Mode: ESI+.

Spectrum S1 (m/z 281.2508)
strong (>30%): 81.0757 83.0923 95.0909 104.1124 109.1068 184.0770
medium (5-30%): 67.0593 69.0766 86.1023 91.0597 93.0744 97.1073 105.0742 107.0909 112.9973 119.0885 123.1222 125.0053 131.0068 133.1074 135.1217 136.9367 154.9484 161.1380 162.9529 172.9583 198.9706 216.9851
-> No confident match or formula. Eluted at 410 s.

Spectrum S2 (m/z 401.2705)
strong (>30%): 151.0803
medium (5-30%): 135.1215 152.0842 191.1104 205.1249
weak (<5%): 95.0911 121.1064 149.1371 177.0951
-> Best ion formula, uncertain: C23H38NaO4+. Another ion of the same compound would help confirm this. Some main peaks are unassigned, so the spectrum may be mixed. Eluted at 430 s.

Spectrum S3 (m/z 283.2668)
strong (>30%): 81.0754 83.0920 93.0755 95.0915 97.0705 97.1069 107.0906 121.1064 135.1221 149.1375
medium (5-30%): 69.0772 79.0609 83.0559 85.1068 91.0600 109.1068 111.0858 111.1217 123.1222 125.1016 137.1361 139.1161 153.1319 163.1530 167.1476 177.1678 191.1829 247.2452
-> Best ion formula, uncertain: C18H35O2+. A better scan would help confirm this. Some main peaks are unassigned, so the spectrum may be mixed. Eluted at 434 s.

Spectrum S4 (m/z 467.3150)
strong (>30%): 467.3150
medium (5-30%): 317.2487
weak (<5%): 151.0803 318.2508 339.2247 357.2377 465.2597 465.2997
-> Best ion formula, uncertain: C28H44NaO4+. A better scan would help confirm this. Eluted at 435 s.

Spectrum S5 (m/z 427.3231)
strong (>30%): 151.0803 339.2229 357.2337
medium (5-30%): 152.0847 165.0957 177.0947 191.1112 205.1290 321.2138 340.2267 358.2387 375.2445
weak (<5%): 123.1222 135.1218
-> C28H43O3+; most likely C28H42O3 as [M+H]+. No structure assigned. Some main peaks are unassigned, so the spectrum may be mixed. Eluted at 438 s.

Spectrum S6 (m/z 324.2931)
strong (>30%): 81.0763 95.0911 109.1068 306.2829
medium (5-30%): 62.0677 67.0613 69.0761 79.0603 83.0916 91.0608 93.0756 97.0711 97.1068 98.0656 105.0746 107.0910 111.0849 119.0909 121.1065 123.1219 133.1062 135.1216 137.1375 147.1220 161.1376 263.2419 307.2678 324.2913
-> Best ion formula, uncertain: C20H38NO2+. A better scan would help confirm this. Some main peaks are unassigned, so the spectrum may be mixed. Eluted at 439 s.

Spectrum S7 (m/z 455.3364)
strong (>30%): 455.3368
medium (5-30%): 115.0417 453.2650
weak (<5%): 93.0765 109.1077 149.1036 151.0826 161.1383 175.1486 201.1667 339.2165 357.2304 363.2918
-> Best ion formula, uncertain: C24H48NaO6+. A better scan would help confirm this. Eluted at 442 s.

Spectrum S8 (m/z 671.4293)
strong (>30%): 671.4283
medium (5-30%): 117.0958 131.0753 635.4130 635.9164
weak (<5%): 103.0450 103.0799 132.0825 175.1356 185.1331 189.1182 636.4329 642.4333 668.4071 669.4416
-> Neutral losses: 2 H2O to 635.4130. Fragments with one fitting formula: 132.0825 C9H10N+. Eluted at 461 s.

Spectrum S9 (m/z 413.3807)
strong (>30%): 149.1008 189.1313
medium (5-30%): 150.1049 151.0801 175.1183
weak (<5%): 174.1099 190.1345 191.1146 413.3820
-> Best ion formula, uncertain: C29H49O+. A better scan would help confirm this. Some main peaks are unassigned, so the spectrum may be mixed. Eluted at 482 s.

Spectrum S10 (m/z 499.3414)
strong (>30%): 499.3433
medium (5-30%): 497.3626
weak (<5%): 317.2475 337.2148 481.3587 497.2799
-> Best ion formula, uncertain: C29H48NaO5+. A better scan would help confirm this. Eluted at 488 s.

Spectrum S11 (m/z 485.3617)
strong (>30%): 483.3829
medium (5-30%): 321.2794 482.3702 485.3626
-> The ion is C29H50NaO4+. Another ion of the same compound would help confirm this. Some main peaks are unassigned, so the spectrum may be mixed. Eluted at 489 s.

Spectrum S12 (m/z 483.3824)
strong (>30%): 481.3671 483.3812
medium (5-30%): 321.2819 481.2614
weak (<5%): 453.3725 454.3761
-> Best ion formula, uncertain: C30H52NaO3+. A better scan would help confirm this. Eluted at 492 s.

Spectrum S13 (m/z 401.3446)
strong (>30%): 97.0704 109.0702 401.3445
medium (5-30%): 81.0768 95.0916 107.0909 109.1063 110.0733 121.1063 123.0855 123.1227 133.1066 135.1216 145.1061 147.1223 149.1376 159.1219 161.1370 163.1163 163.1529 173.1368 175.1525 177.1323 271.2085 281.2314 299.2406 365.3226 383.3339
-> C27H45O2+; most likely C27H44O2 as [M+H]+. No structure assigned. Some main peaks are unassigned, so the spectrum may be mixed. Eluted at 493 s.

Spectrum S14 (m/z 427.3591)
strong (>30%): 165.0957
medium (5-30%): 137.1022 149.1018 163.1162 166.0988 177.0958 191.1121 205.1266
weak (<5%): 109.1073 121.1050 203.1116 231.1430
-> The ion is C29H47O2+. A better scan would help confirm this. Some main peaks are unassigned, so the spectrum may be mixed. Eluted at 498 s.

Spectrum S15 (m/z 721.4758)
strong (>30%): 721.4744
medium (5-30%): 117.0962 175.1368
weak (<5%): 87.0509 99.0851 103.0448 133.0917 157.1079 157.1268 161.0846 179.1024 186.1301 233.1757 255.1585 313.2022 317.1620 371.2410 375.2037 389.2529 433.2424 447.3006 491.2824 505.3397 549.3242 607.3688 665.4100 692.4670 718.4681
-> Neutral losses: C4H8 to 665.4100. Eluted at 516 s.

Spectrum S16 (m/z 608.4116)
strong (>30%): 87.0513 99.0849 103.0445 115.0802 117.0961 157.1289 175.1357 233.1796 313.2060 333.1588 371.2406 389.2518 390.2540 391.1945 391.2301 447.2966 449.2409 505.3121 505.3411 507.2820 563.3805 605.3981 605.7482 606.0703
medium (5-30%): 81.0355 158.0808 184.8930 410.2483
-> Fragments with one fitting formula: 81.0355 C5H5O+. Eluted at 551 s.

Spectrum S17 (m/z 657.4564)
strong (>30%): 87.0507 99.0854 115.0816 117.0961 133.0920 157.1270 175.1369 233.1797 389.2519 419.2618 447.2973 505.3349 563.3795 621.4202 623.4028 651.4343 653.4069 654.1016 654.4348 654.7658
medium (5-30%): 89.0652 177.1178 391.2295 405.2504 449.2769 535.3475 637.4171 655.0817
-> Best ion formula, uncertain: C34H66NaO10+. The call may need more than this one scan. Some main peaks are unassigned, so the spectrum may be mixed. Eluted at 574 s.

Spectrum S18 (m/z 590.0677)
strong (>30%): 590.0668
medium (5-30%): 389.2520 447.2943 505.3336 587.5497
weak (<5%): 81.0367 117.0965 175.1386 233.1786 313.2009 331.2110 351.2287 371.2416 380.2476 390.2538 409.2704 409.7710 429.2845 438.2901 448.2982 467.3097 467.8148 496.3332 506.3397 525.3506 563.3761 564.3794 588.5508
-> Reads as inorganic or metal-containing ion. A better scan would help confirm this. Eluted at 606 s.

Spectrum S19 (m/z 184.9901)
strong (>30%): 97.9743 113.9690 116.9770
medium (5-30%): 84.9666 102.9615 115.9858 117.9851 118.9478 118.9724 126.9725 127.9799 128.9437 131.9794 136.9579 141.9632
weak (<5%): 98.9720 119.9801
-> Reads as inorganic or metal-containing ion. Eluted at 747 s.

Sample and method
Source: Mus musculus
Instrument: impact
Study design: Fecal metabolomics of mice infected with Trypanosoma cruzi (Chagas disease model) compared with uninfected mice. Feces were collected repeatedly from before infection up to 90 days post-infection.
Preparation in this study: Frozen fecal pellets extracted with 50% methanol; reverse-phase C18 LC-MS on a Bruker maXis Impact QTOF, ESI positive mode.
Extract: 50% methanol
Latitude and longitude as deposited: 32.84 N, 117.26 W
Treatment: Trypanosoma cruzi infection (CL+Luc)
Method: LC-MS C18 positive ESI, maXis Impact
Health: Chagas disease (infected)
Infection phase: post
Material: feces
Time: day 21 post-infection
